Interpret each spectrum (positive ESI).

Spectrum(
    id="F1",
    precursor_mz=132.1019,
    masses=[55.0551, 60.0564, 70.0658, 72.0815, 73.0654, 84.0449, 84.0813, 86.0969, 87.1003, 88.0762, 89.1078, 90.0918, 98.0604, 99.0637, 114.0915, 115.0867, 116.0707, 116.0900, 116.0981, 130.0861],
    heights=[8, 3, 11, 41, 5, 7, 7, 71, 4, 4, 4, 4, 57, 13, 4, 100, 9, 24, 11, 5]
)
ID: C6H14NO2+; most likely C6H13NO2 as [M+H]+. No structure assigned. Class: Carboxylic acids and derivatives. Estimated probability 0.98. The spectrum may be mixed. Retention 16.7 min. Energy setting: 30.
Peaks:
116.0707 C5H10NO2+
114.0915 C6H12NO+
98.0604 C5H8NO+
90.0918 C4H12NO+
86.0969 C5H12N+
84.0813 C5H10N+
84.0449 C4H6NO+
73.0654 C4H9O+
72.0815 C4H10N+
70.0658 C4H8N+
55.0551 C4H7+

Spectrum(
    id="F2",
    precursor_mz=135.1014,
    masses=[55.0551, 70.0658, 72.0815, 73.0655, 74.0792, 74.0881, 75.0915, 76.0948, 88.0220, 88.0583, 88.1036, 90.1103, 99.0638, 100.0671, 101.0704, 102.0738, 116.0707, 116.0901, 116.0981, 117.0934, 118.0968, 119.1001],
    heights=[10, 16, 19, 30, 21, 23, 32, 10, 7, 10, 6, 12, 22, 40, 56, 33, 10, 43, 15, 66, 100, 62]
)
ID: Low-mass fragments fit 75.0915 C3H11N2+, 73.0655 C4H9O+, 72.0815 C4H10N+, 70.0658 C4H8N+. Commonly read as 70.0658 (proline immonium), though other structures fit. The spectrum may be mixed. Retention 16.7 min. Energy setting: 30.

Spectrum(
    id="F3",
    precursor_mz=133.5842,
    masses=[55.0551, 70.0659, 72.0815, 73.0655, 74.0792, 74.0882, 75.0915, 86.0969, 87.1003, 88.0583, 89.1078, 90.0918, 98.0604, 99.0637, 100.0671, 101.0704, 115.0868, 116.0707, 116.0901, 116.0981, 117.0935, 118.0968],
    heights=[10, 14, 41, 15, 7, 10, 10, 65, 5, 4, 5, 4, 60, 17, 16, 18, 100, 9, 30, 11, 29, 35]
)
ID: Not annotated. The spectrum may be mixed. Retention 16.7 min. Energy setting: 30.

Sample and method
Organism: Mus musculus gut microbiota
MS platform: Thermo Q Exactive Orbitrap
Run details: method: HILIC positive mode; treatment: 13C-inulin; time: 24 h; dose: 4 g/L; material: culture medium of fecal microbiota; chromatography: HILIC; SeQuant ZIC-HILIC (150 x 2.1mm, 5um)
Title: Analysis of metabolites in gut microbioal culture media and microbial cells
